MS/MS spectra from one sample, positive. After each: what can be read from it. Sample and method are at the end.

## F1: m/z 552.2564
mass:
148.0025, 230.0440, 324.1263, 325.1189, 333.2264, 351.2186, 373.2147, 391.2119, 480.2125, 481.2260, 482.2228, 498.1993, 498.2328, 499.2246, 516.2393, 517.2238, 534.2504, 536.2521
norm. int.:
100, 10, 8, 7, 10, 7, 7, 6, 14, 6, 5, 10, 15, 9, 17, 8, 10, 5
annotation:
-, -, C16H22NO4S+, -, C17H33O6+, C17H35O5S+, C21H34NaO2S+, -, -, C25H37O7S+, -, -, -, -, -, -, C26H41NNaO7S+, -
Interpretation: C26H43NNaO8S+; most likely C26H43NO8S as [M+Na]+. No structure assigned. Likely class: Steroids and steroid derivatives. A better scan would help confirm this. (p = 0.78). Elutes at 185 s.

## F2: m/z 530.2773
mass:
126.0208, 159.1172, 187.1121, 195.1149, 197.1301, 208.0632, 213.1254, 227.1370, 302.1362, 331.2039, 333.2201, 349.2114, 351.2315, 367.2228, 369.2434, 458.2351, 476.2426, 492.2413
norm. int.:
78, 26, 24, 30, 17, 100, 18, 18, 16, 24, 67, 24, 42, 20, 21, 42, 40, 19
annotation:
C2H8NO3S+, -, -, C15H15+, -, C7H14NO4S+, C15H17O+, -, C14H22O7+•, C24H27O+, C24H29O+, -, -, C24H31O3+, C21H37O3S+, C26H36NO4S+, C26H38NO5S+, -
Interpretation: C26H44NO8S+; most likely C26H43NO8S as [M+H]+. No structure assigned. Likely class: Steroids and steroid derivatives. (p = 0.89). Elutes at 186 s.

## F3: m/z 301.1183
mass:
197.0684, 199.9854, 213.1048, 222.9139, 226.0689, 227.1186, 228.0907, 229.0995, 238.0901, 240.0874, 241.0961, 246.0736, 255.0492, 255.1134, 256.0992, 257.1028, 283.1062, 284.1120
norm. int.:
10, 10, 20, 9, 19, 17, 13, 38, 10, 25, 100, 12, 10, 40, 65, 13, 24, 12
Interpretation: Tentative composition C16H17N2O4+. Elutes at 197 s.

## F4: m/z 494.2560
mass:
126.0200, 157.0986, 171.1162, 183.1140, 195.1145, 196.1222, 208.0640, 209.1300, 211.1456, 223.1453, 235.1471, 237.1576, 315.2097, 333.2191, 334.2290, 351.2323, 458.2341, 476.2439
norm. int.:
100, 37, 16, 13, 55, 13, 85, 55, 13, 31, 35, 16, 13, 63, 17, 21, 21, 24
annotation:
-, -, C13H15+, -, -, -, C7H14NO4S+, -, -, -, C18H19+, -, C24H27+, C24H29O+, -, -, C26H36NO4S+, C26H38NO5S+
Interpretation: Tentative composition C26H40NO6S+. Likely class: Steroids and steroid derivatives. A better scan would help confirm this. (p = 0.89). Elutes at 214 s.

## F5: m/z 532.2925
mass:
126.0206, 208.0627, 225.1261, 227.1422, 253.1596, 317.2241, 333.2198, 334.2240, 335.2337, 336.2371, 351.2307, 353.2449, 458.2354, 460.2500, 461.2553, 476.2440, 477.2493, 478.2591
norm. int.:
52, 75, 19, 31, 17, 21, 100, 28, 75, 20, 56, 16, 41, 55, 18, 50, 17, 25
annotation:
C2H8NO3S+, C7H14NO4S+, C16H17O+, C16H19O+, C15H25OS+, C24H29+, C24H29O+, -, C24H31O+, -, C24H31O2+, C24H33O2+, -, C26H38NO4S+, -, -, -, C26H40NO5S+
Interpretation: C26H46NO8S+; most likely C26H45NO8S as [M+H]+. No structure assigned. Likely class: Steroids and steroid derivatives. A better scan would help confirm this. (p = 0.85). Elutes at 224 s.

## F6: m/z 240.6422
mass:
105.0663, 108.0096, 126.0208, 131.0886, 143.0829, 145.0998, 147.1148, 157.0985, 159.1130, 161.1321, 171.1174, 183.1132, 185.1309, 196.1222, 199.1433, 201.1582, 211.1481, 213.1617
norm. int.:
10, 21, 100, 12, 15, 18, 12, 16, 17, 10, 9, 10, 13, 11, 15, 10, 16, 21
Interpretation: Unknown. Elutes at 239 s.

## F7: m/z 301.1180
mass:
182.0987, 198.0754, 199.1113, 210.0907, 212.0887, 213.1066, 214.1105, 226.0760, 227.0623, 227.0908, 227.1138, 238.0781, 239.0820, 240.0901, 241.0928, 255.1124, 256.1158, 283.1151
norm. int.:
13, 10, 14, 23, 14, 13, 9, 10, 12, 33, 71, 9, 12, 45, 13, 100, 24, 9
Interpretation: The ion is C16H17N2O4+. A better scan would help confirm this. Elutes at 243 s.

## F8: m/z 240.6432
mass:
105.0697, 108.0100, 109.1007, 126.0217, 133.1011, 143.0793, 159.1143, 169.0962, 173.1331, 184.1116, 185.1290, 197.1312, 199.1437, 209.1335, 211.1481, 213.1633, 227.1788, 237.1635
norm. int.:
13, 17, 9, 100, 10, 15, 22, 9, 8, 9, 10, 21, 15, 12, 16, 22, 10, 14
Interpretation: Unknown. Elutes at 243 s.

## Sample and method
Source given for the study: animalia
Instrument: maXis
Preparation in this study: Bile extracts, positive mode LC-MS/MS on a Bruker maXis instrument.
Material: bile
Method: positive mode LC-MS/MS, maXis
Data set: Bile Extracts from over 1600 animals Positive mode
Tags: Bile Acids, Animals, Bile Salts
